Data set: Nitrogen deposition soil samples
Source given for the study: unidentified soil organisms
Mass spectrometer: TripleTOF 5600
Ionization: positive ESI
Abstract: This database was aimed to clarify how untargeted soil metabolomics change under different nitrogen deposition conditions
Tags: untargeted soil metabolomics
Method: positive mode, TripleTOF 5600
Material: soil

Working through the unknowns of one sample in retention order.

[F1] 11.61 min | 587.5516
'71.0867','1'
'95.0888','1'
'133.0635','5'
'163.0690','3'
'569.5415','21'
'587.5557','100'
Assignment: Best ion formula, uncertain: C38H71N2O2+.
Peaks: 587.5557: precursor; 569.5415: C38H69N2O+ loss of H2O

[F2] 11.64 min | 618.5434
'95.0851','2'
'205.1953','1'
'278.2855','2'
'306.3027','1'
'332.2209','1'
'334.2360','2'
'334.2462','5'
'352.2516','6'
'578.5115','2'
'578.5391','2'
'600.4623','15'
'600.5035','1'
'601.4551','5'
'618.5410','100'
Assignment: Composition C37H73NNaO4+; not identified further. This ion alone may not settle the call.

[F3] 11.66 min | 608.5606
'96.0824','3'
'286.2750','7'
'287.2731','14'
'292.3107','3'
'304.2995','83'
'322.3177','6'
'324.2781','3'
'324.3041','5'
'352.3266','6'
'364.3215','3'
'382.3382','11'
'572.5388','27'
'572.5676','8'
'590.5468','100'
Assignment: Probably Cer 38:2;O3, C38H73NO4, as [M+H]+.
Peaks: 590.5468: C38H72NO3+ loss of H2O; 572.5388: C38H70NO2+ loss of 2 H2O; 304.2995: C21H38N+; 287.2731: C21H35+; 286.2750: C17H36NO2+

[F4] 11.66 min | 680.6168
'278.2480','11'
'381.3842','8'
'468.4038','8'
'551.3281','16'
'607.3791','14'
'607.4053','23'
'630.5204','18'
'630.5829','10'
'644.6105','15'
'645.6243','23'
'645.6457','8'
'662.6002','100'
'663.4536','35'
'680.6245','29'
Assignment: Best ion formula, uncertain: C42H82NO5+.

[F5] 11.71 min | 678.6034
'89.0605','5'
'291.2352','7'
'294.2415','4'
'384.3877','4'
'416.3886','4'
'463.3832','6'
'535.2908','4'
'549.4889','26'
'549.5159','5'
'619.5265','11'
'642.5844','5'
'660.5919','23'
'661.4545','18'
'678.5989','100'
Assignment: Best ion formula, uncertain: C42H80NO5+.
Peaks: 678.5989: precursor; 660.5919: C42H78NO4+ loss of H2O; 642.5844: C42H76NO3+ loss of 2 H2O; 619.5265: C39H71O5+ loss of C3H9N; 549.4889: C35H65O4+; 463.3832: C29H51O4+; 416.3886: C28H50NO+; 384.3877: C24H50NO2+; 294.2415: C18H32NO2+; 291.2352: C19H31O2+

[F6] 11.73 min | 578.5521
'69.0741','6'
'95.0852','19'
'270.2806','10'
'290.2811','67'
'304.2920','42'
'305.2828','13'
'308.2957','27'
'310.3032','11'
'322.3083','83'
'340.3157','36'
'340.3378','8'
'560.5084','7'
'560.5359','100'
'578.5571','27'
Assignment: Best ion formula, uncertain: C37H72NO3+. A better scan would help confirm this.

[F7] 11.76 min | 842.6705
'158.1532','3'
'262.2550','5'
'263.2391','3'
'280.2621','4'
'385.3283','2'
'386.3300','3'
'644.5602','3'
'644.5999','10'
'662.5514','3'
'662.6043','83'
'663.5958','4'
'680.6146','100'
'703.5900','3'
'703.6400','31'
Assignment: A weak lead: HexCer 42:2;O4, C48H91NO10, [M+H]+.
Peaks: 703.6400: C42H87O7+; 663.5958: C42H79O5+; 662.6043: C42H80NO4+; 644.5999: C42H78NO3+; 280.2621: C18H34NO+; 262.2550: C18H32N+

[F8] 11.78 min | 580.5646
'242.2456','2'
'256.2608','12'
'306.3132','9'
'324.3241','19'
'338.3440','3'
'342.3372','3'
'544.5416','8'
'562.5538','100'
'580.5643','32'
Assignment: A weak lead: Cer 37:1;O2, C37H73NO3, [M+H]+.
Peaks: 580.5643: precursor; 562.5538: C37H72NO2+ loss of H2O; 544.5416: C37H70NO+ loss of 2 H2O; 324.3241: C21H42NO+

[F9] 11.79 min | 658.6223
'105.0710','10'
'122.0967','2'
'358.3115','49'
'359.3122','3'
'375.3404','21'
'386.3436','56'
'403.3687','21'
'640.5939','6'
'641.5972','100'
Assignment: Best ion formula, uncertain: C42H80N3O2+.
Peaks: 641.5972: C42H77N2O2+ loss of NH3; 403.3687: C26H47N2O+; 386.3436: C26H44NO+; 375.3404: C24H43N2O+; 358.3115: C24H40NO+; 105.0710: C8H9+
Structure candidates for C42H76N2O2 [M+NH4]+, most likely first: 0.20 CCCCCCCCCCCCCCCCCC(=O)NCc1cccc(CNC(=O)CCCCCCCCCCCCCCC)c1 (in silico); 0.80 other

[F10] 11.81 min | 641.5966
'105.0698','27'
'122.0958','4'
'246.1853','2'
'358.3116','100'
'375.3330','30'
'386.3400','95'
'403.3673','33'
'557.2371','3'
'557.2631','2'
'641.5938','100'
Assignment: C42H77N2O2+; most likely C42H76N2O2 as [M+H]+. No structure assigned.
Peaks: 641.5938: precursor; 403.3673: C26H47N2O+; 386.3400: C26H44NO+; 358.3116: C24H40NO+; 122.0958: C8H12N+; 105.0698: C8H9+
Structure candidates for C42H76N2O2 [M+H]+, most likely first: 0.21 CCCCCCCCCCCCCCCCCC(=O)NCc1cccc(CNC(=O)CCCCCCCCCCCCCCC)c1 (in silico); 0.79 other

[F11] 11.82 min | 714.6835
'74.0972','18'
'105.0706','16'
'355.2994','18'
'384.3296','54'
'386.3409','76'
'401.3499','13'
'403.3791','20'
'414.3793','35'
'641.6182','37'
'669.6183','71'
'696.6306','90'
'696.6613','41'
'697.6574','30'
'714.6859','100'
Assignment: Neutral losses: NH3 to 697.6574. By mass alone: 105.0706 C8H9+, 74.0972 C4H12N+.

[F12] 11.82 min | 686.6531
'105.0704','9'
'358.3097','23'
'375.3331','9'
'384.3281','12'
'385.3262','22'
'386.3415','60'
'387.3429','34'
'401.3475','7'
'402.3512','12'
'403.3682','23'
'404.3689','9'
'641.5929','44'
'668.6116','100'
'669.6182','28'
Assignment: C44H84N3O2+; most likely C44H80N2O2 as [M+NH4]+. No structure assigned.

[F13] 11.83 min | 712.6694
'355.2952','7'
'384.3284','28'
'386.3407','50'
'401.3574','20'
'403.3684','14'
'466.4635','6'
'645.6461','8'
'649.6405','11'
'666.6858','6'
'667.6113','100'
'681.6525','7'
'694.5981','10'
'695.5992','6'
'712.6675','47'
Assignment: Neutral losses: C2H7N to 667.6113. Ranked ion formulas (unconfirmed): C46H86N3O2+ (75% of fragment height).

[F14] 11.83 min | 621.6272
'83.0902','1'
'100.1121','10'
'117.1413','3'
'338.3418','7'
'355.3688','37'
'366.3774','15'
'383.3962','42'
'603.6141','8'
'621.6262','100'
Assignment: C40H81N2O2+; most likely C40H80N2O2 as [M+H]+. No structure assigned. Likely class: Fatty Acyls.
Peaks: 621.6262: precursor; 366.3774: C24H48NO+; 355.3688: C22H47N2O+; 338.3418: C22H44NO+; 100.1121: C6H14N+
Structure candidates for C40H80N2O2 [M+H]+, most likely first: 0.19 CCCCCCCCCCCCCCCCCC(=O)NCCCCCCNC(=O)CCCCCCCCCCCCCCC (in silico); 0.07 N-[(5R)-5-(hexadecanoylamino)hexyl]octadecanamide, CCCCCCCCCCCCCCCCCC(=O)NCCCCC(C)NC(=O)CCCCCCCCCCCCCCC; 0.04 N-[(2R)-6-(hexadecanoylamino)hexan-2-yl]octadecanamide, CCCCCCCCCCCCCCCCCC(=O)NC(C)CCCCNC(=O)CCCCCCCCCCCCCCC; 0.70 other

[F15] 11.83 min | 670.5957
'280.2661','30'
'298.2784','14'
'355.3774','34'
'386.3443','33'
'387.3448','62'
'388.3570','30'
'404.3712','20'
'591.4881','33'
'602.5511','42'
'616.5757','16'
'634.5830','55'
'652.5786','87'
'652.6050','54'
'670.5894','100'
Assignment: Best ion formula, uncertain: C40H80NO6+. A better scan would help confirm this.

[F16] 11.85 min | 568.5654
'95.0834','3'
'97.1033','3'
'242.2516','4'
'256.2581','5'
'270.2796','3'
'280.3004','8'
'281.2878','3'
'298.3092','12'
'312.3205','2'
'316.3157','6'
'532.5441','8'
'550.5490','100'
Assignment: Composition C36H74NO3+; not identified further. A better scan would help confirm this.

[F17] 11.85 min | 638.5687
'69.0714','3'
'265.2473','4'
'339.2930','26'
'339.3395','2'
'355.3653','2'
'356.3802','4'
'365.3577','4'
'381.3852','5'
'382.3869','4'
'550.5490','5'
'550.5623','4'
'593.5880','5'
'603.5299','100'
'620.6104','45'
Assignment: Best ion formula, uncertain: C39H76NO5+. A better scan would help confirm this.

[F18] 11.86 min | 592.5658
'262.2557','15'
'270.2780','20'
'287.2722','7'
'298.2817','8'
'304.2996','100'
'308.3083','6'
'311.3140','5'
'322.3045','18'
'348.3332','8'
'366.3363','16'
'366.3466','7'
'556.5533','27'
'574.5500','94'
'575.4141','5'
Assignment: Probably Cer 38:2;O2, C38H73NO3, as [M+H]+. A better scan would help confirm this.
Peaks: 366.3363: C23H44NO2+; 304.2996: C21H38N+; 287.2722: C21H35+; 270.2780: C17H36NO+; 262.2557: C18H32N+

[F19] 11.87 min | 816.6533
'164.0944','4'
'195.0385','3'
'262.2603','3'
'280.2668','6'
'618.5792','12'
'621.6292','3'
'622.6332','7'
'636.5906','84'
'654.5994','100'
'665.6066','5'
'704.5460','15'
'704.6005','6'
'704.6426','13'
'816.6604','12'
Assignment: A weak lead: HexCer 40:1;O4, C46H89NO10, [M+H]+.
Peaks: 816.6604: precursor; 704.6426: C41H86NO7+; 704.6005: C40H82NO8+; 665.6066: C42H81O5+; 654.5994: C40H80NO5+; 636.5906: C40H78NO4+; 622.6332: C44H80N+; 618.5792: C40H76NO3+; 280.2668: C18H34NO+

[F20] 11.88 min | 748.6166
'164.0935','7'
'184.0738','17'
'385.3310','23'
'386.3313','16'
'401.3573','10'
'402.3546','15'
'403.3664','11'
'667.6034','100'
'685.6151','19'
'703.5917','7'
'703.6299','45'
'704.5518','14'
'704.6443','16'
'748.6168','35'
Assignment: Ranked ion formulas (unconfirmed): C42H87NO7P+ (86% of fragment height).

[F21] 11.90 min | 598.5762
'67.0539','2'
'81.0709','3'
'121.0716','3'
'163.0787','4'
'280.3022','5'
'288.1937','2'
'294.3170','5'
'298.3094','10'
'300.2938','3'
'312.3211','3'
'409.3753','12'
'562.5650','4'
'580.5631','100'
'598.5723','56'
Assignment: A weak lead: Cer 37:0;O3, C37H75NO4, [M+H]+.
Peaks: 598.5723: precursor; 580.5631: C37H74NO3+ loss of H2O; 298.3094: C19H40NO+; 294.3170: C20H40N+; 280.3022: C19H38N+

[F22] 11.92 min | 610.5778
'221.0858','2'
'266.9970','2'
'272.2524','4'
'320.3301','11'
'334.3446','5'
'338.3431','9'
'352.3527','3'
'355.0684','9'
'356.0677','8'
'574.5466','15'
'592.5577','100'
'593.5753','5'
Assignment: Composition C38H76NO4+; not identified further. A better scan would help confirm this. Some main peaks are unassigned, so the spectrum may be mixed.

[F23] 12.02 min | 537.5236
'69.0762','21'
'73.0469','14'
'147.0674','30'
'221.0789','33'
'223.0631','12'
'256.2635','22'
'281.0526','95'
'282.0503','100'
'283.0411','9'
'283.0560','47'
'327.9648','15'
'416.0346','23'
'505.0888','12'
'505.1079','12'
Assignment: Best ion formula, uncertain: C35H69O3+. This ion alone may not settle the call. Some main peaks are unassigned, so the spectrum may be mixed.

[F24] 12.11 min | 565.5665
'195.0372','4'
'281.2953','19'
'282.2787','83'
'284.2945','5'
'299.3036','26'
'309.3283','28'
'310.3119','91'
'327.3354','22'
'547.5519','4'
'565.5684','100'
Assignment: [M+H]+ of C36H72N2O2; probably N-[2-(hexadecanoylamino)ethyl]octadecanamide, CCCCCCCCCCCCCCCCCC(=O)NCCNC(=O)CCCCCCCCCCCCCCC or a near isomer. Likely class: Fatty Acyls.
Peaks: 565.5684: precursor; 327.3354: C20H43N2O+; 310.3119: C20H40NO+; 309.3283: C20H41N2+; 299.3036: C18H39N2O+; 284.2945: C18H38NO+; 282.2787: C18H36NO+; 281.2953: C18H37N2+
Structure candidates for C36H72N2O2 [M+H]+, most likely first: 0.73 N-[2-(hexadecanoylamino)ethyl]octadecanamide, CCCCCCCCCCCCCCCCCC(=O)NCCNC(=O)CCCCCCCCCCCCCCC; 0.27 other

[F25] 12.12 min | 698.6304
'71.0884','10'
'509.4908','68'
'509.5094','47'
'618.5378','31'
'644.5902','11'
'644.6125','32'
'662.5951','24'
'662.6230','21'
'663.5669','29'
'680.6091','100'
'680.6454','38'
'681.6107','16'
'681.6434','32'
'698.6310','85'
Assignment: Best ion formula, uncertain: C42H84NO6+. This ion alone may not settle the call.

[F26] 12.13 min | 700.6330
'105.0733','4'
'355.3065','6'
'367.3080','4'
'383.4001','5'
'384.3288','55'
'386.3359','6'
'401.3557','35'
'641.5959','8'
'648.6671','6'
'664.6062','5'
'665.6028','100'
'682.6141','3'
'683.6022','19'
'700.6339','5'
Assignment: Best ion formula, uncertain: C44H82N3O3+.
Peaks: 700.6339: precursor; 665.6028: C44H77N2O2+ loss of H2O + NH3; 641.5959: C42H77N2O2+ loss of C2H5NO; 401.3557: C26H45N2O+; 384.3288: C26H42NO+; 383.4001: C24H51N2O+

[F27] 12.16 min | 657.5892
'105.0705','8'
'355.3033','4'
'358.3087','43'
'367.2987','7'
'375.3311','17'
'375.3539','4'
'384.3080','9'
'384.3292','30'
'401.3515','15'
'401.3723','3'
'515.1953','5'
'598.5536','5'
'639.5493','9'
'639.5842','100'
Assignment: C42H77N2O3+; most likely C42H76N2O3 as [M+H]+. No structure assigned. Likely class: Fatty Acyls.
Peaks: 639.5842: C42H75N2O2+ loss of H2O; 598.5536: C40H72NO2+ loss of C2H5NO; 401.3515: C26H45N2O+; 384.3292: C26H42NO+; 367.2987: C21H39N2O3+; 358.3087: C24H40NO+; 105.0705: C8H9+

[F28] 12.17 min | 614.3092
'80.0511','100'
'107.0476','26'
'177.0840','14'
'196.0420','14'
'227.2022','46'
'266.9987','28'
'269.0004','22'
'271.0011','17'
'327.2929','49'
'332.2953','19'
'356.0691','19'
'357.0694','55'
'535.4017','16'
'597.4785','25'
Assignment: By mass alone: 80.0511 C5H6N+. Ranked ion formulas (unconfirmed): C28H50NNaO10P+ (81% of fragment height).

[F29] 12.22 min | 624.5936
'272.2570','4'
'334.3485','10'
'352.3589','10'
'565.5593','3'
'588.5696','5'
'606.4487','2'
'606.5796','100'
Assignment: A weak lead: Cer 39:1;O3, C39H77NO4, [M+H]+.
Peaks: 606.5796: C39H76NO3+ loss of H2O; 588.5696: C39H74NO2+ loss of 2 H2O; 352.3589: C23H46NO+; 334.3485: C23H44N+
